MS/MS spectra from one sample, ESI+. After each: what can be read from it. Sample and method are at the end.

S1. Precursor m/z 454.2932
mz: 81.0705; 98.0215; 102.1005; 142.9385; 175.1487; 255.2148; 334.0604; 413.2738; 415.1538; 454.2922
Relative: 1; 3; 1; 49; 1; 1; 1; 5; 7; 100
Composition C26H41NNaO4+; not identified further. Another ion of the same compound would help confirm this. RT 237 s.

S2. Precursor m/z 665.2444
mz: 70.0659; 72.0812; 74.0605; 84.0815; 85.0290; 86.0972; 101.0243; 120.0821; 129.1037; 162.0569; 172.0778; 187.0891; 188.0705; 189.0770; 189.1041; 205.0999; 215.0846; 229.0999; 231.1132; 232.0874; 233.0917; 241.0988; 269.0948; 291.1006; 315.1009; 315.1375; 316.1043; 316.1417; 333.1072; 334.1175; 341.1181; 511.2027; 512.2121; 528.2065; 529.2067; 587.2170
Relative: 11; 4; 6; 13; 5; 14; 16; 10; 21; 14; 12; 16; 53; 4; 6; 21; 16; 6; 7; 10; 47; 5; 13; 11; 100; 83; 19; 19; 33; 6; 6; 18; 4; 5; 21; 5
Small ions: 86.0972 C5H12N+, 84.0815 C5H10N+, 74.0605 C3H8NO+, 70.0659 C4H8N+. RT 242 s.

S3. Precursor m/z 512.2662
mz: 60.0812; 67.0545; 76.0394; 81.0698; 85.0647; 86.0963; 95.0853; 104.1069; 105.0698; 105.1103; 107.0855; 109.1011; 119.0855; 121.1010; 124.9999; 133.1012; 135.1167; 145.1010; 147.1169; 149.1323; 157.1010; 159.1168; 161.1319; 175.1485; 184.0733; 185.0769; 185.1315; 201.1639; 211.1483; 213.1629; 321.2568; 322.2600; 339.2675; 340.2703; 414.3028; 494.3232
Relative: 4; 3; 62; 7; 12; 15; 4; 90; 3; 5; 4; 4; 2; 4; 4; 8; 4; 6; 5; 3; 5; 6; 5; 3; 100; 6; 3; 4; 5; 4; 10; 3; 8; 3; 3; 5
Small ions: 159.1168 C12H15+, 157.1010 C12H13+, 145.1010 C11H13+, 133.1012 C10H13+, 104.1069 C5H14NO+, 86.0963 C5H12N+, 81.0698 C6H9+, 76.0394 C2H6NO2+. Tentative formulas, best first: C26H42NO7S+ (90% of fragment height); C29H38NO7+ (90% of fragment height). RT 246 s.

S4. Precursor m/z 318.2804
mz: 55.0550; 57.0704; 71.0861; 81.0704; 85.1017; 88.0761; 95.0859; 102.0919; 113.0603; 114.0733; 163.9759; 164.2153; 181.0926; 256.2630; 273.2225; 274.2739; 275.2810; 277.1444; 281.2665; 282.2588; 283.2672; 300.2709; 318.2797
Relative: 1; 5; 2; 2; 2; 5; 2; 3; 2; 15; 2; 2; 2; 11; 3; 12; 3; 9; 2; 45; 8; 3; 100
Neutral losses: 2 H2O to 282.2588. Small ions: 113.0603 C6H9O2+, 102.0919 C5H12NO+, 95.0859 C7H11+, 88.0761 C4H10NO+, 71.0861 C5H11+, 57.0704 C4H9+. RT 247 s.

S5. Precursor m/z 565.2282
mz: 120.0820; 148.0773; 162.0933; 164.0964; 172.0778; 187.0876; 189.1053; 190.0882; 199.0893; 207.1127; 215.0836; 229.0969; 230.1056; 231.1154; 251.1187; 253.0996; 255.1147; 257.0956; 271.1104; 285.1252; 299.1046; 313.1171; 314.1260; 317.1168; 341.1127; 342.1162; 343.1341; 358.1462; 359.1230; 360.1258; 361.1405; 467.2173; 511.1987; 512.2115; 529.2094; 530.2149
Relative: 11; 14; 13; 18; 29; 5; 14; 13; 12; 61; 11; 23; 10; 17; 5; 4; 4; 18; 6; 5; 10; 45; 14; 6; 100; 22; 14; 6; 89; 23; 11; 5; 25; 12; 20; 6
Neutral losses: 2 H2O to 529.2094, 3 H2O to 511.1987. RT 244 s.

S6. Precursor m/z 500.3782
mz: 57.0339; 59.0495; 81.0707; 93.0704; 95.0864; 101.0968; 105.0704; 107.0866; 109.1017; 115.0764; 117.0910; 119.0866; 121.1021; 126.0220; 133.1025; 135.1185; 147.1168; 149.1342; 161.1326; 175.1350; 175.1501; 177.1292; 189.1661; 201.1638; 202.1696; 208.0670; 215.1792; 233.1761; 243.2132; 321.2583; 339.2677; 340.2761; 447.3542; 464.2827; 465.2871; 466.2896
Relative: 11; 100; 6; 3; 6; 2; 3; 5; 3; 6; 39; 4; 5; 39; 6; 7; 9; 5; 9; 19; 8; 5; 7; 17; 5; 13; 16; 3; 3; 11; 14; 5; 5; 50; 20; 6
ann: C3H5O+; C3H7O+; C6H9+; -; C7H11+; -; -; C8H11+; -; C6H11O2+; C6H13O2+; C9H11+; C9H13+; -; -; -; C11H15+; -; C12H17+; C12H17N+•; -; -; -; C15H21+; -; -; C16H23+; -; -; -; -; -; -; -; -; -
[M+NH4]+ of C24H50O9, probably PPG (8), CC(O)COC(C)COC(C)COC(C)COC(C)COC(C)COC(C)COC(C)CO. (p = 0.82). RT 241 s.
Structure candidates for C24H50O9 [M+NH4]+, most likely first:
- PPG (8), CC(O)COC(C)COC(C)COC(C)COC(C)COC(C)COC(C)COC(C)CO (82%)
- CC(O)COC(C)COC(C)COC(C)COCC(C)OCC(C)OCC(C)OCC(C)O (8%)
- none of these (10%)

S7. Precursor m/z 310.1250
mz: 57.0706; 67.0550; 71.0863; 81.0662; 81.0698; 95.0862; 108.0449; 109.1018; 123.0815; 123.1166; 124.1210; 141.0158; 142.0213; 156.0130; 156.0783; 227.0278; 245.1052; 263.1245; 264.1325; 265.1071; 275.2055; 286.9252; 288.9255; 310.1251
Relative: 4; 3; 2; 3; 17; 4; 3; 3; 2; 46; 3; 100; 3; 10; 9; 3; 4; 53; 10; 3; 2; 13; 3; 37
ann: -; -; -; -; C6H9+; C7H11+; -; -; -; C9H15+; -; C4H6NaO4+; -; -; C9H11NNa+; -; -; -; -; -; -; -; -; C13H21NNaO6+ (precursor)
Ion formula probably C13H21NNaO6+. (p = 0.62). RT 242 s.

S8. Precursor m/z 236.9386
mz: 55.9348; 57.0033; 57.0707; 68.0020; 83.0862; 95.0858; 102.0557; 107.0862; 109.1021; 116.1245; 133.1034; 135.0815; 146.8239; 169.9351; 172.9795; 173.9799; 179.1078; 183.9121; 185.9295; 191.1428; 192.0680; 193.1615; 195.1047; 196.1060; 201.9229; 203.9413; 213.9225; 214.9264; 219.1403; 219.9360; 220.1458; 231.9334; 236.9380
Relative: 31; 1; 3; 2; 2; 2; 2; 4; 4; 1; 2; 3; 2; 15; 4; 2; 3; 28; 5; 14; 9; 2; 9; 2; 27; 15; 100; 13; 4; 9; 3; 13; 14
Likely inorganic or metal-containing ion. (p = 0.80). RT 247 s.

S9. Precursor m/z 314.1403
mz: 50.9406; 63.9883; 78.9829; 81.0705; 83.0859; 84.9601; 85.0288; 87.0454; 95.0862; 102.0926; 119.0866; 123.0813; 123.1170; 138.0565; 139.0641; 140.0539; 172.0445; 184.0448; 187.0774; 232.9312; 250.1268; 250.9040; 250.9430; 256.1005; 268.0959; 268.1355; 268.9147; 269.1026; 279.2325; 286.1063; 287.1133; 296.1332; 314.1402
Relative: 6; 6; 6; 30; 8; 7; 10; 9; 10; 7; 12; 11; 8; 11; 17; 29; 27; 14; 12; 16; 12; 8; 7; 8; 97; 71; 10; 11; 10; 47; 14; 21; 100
[M+H]+ of C18H19NO4; best candidate, uncertain: Coumarin 314, CCOC(=O)c1cc2cc3c4c(c2oc1=O)CCCN4CCC3. RT 241 s.

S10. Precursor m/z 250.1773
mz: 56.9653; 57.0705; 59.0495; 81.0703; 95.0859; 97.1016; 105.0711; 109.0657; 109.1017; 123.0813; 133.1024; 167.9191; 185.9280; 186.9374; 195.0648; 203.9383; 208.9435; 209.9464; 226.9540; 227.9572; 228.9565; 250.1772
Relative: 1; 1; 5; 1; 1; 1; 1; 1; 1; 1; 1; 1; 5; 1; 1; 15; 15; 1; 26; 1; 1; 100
Composition C13H25NNaO2+; not identified further. Another ion of the same compound would help confirm this. RT 241 s.

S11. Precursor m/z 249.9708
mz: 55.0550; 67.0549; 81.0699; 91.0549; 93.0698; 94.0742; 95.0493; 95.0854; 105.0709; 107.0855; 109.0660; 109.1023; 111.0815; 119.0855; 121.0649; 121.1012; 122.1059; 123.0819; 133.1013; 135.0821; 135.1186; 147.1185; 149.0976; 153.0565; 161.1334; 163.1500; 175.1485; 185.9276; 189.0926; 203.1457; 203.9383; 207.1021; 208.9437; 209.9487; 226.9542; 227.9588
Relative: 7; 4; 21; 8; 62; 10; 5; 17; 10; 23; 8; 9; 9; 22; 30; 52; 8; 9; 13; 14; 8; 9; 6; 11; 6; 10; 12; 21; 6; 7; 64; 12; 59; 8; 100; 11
Unknown. RT 250 s.

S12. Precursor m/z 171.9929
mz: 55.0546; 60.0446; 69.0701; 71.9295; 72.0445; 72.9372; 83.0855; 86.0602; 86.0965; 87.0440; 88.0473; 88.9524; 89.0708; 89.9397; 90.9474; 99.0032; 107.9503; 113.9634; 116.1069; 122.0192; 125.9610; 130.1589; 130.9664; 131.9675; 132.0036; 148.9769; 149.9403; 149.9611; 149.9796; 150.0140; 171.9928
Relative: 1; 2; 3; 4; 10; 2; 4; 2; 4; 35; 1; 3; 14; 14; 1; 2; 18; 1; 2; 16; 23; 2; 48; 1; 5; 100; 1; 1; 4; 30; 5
Likely inorganic or metal-containing ion. A better scan would help confirm this. (p = 0.78). RT 244 s.

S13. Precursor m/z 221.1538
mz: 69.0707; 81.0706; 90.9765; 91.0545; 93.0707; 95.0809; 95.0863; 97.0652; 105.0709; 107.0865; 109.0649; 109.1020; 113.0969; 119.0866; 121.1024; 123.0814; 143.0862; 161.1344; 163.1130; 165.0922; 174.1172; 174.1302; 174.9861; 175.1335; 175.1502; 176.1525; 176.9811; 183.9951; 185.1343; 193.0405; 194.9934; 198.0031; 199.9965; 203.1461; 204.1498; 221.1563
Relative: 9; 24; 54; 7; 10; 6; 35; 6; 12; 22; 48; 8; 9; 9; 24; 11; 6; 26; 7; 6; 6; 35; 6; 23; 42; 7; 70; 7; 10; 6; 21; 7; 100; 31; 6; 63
Small ions: 123.0814 C8H11O+, 119.0866 C9H11+, 113.0969 C7H13O+, 109.1020 C8H13+, 107.0865 C8H11+, 105.0709 C8H9+, 97.0652 C6H9O+, 95.0863 C7H11+, 93.0707 C7H9+, 91.0545 C7H7+, 81.0706 C6H9+, 69.0707 C5H9+. RT 250 s.

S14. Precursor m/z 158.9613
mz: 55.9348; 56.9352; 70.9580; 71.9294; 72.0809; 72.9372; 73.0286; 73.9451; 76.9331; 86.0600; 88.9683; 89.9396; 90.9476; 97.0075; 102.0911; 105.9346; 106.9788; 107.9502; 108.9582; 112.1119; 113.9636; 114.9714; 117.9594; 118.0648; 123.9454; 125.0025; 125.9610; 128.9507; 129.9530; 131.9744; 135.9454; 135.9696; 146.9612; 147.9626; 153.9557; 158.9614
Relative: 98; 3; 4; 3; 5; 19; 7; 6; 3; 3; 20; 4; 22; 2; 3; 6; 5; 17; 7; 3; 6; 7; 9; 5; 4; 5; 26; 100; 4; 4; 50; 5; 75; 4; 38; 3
Likely inorganic or metal-containing ion. (p = 0.80). RT 239 s.

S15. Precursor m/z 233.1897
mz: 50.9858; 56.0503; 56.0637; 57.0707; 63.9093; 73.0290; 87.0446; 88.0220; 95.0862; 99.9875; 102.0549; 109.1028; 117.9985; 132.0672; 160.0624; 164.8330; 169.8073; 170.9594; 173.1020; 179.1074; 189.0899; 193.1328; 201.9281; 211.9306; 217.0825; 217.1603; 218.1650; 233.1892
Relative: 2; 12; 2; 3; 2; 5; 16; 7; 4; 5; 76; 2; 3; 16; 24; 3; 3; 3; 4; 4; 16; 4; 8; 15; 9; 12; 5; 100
Ion formula probably C16H25O+. This spectrum alone may not be enough to confirm it. Some main peaks are unassigned, so the spectrum may be mixed. RT 240 s.

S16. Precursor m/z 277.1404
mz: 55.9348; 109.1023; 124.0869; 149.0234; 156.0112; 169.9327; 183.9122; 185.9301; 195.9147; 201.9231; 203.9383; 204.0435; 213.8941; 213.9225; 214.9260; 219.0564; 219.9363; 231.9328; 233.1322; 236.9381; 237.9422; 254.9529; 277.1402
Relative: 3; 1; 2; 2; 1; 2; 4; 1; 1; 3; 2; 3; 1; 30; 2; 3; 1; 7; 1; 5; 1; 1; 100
Composition C14H22NaO4+; not identified further. Another ion of the same compound would help confirm this. RT 243 s.

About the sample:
Organism: Homo sapiens
Instrument: Q Exactive
Preparation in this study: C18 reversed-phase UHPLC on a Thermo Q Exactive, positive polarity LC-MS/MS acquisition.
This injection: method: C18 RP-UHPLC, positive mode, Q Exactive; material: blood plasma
Project: ONR HumanStudy
